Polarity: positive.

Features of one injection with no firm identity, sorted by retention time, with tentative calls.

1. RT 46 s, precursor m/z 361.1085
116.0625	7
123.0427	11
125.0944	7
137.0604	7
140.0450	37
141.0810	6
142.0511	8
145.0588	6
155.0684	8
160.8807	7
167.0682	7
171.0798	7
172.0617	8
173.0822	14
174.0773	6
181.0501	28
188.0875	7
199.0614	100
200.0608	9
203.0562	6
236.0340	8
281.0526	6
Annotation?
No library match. No confident formula. By mass alone: 140.0450 C5H6N3O2+.

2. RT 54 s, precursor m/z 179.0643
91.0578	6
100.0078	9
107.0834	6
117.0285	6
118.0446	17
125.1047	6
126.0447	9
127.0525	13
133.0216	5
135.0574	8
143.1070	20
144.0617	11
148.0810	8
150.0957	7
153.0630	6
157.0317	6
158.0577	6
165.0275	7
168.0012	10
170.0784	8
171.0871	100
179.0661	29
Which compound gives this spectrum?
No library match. No confident formula.

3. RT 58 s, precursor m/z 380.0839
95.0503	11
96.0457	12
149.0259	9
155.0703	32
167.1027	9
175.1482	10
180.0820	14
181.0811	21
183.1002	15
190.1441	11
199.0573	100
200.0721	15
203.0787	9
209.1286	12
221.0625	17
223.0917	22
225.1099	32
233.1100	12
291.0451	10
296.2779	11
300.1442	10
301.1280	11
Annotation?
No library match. Formula candidates: C15H20FKN3O3S+ (83% of fragment height). By mass alone: 155.0703 C8H11O3+.

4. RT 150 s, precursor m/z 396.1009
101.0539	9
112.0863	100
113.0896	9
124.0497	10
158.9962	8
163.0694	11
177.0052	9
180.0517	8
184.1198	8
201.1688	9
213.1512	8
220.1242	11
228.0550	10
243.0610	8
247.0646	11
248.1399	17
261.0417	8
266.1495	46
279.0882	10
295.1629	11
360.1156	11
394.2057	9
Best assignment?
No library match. No confident formula. By mass alone: 124.0497 C5H6N3O+, 112.0863 C5H10N3+.

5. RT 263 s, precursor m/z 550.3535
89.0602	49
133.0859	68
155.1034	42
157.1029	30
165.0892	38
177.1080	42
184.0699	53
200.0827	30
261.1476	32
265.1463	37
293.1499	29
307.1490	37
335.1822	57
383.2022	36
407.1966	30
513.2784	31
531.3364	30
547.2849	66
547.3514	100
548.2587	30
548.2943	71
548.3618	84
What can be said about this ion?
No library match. No confident formula. By mass alone: 133.0859 C6H13O3+, 89.0602 C4H9O2+. Often a marker: 133.0859 (polyethylene glycol unit), 89.0602 (polyethylene glycol unit); isomers are possible.

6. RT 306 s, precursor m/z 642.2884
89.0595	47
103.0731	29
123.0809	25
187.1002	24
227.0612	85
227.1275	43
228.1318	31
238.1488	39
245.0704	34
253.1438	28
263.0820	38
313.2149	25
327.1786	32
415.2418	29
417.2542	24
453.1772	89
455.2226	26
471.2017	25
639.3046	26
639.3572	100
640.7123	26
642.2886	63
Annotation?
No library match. No confident formula. By mass alone: 123.0809 C8H11O+, 89.0595 C4H9O2+. Often a marker: 89.0595 (polyethylene glycol unit); isomers are possible.

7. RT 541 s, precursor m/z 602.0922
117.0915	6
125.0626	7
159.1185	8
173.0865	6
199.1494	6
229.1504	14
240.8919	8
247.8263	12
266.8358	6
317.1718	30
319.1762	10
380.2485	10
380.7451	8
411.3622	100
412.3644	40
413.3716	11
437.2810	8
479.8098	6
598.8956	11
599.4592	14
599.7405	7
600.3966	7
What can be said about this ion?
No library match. No confident formula. By mass alone: 117.0915 C6H13O2+.
